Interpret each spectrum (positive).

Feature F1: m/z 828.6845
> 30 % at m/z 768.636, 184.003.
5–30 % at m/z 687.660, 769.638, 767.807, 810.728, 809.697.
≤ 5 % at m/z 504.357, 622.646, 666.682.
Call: Best ion formula, uncertain: C48H95NO7P+. RT 24.9 min.

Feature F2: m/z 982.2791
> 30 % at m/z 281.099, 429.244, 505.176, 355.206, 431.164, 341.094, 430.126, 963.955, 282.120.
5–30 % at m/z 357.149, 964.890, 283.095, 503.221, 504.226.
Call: Reads as siloxane background ion. A better scan would help confirm this. RT 24.9 min.

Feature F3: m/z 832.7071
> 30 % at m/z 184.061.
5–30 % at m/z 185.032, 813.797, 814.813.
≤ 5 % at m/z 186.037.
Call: Best ion formula, uncertain: C48H97NO7P+. What was isolated is the M+2 isotope of that ion. RT 25.0 min.

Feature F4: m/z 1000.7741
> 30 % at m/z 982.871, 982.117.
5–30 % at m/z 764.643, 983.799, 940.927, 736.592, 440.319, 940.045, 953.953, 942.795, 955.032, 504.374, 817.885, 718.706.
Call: Best ion formula, uncertain: C60H107NO8P+. A better scan would help confirm this. RT 24.9 min.

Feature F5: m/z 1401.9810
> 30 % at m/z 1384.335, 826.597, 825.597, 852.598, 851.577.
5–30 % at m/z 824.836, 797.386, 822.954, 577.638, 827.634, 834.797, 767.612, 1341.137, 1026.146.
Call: Best ion formula, uncertain: C77H143O17P2+. Another ion of the same compound would help confirm this. Some main peaks are unassigned, so the spectrum may be mixed. RT 25.1 min.

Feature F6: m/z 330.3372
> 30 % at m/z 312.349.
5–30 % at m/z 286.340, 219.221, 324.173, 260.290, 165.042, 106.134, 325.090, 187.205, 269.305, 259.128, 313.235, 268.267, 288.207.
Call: Best ion formula, uncertain: C20H44NO2+. Some main peaks are unassigned, so the spectrum may be mixed. RT 25.0 min.

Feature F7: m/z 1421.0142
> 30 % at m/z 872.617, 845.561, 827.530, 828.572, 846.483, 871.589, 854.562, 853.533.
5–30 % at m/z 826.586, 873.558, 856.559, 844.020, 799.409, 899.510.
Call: Best ion formula, uncertain: C77H146NO17P2+. What was isolated is the M+2 isotope of that ion. RT 25.1 min.

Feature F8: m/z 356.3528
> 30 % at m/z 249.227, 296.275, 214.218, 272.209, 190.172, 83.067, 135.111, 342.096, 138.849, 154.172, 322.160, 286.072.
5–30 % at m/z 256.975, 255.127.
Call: Best ion formula, uncertain: C22H46NO2+. Some main peaks are unassigned, so the spectrum may be mixed. RT 24.9 min.

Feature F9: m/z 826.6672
> 30 % at m/z 767.593 [C43H85NaO7P+ (C3H9N lost)], 146.982 [C2H5NaO4P+], 621.619 [C41H81O3+].
5–30 % at m/z 643.601.
≤ 5 % at m/z 184.074.
Call: Likely formula C46H94NO7P ([M+Na]+, ion C46H94NNaO7P+). Class: Glycerophospholipids. RT 25.0 min.

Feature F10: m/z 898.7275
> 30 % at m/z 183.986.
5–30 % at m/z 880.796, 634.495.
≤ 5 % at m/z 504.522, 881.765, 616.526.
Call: Best ion formula, uncertain: C52H101NO8P+. A better scan would help confirm this. RT 25.1 min.

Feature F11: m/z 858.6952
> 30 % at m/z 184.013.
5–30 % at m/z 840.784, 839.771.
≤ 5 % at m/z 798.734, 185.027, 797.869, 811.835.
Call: Best ion formula, uncertain: C49H97NO8P+. RT 24.8 min.

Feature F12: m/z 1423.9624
> 30 % at m/z 274.970 [C3H10NaO9P2+], 575.504.
5–30 % at m/z 256.959 [C3H8NaO8P2+], 849.469, 547.474, 603.535, 265.253 [C18H33O+], 237.221 [C16H29O+].
≤ 5 % at m/z 95.086 [C7H11+], 121.101, 109.101, 135.118, 176.993, 585.221.
Call: A weak lead: CL 68:4, C77H142O17P2, [M+Na]+. RT 25.1 min.

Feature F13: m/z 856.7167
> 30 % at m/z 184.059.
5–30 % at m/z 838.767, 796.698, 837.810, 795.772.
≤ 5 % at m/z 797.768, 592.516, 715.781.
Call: Best ion formula, uncertain: C50H99NO7P+. A better scan would help confirm this. RT 25.0 min.

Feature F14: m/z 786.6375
> 30 % at m/z 395.352 [C25H47O3+], 184.074 [C5H15NO4P+].
5–30 % at m/z 392.293 [C20H43NO4P+], 367.321 [C23H43O3+], 423.384 [C27H51O3+], 294.316 [C20H40N+], 97.101 [C7H13+], 95.086 [C7H11+].
≤ 5 % at m/z 321.316 [C22H41O+], 339.290, 109.101, 313.275, 123.117, 111.117.
Call: A weak lead: PE O-40:2, C45H88NO7P, [M+H]+. RT 24.9 min.

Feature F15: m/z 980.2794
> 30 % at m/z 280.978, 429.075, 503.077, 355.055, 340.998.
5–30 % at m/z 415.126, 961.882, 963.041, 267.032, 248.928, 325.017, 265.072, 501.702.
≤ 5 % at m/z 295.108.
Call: Reads as siloxane background ion. A better scan would help confirm this. RT 24.9 min.

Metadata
Species: Homo sapiens
Acquired on: LTQ Orbitrap Velos
Study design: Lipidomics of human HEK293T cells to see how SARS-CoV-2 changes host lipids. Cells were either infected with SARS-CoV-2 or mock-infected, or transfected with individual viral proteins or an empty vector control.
Run details: treatment: viral protein NSP5 C145A mutant plasmid; time: 48 h; strain: HEK293T; material: cells
Project: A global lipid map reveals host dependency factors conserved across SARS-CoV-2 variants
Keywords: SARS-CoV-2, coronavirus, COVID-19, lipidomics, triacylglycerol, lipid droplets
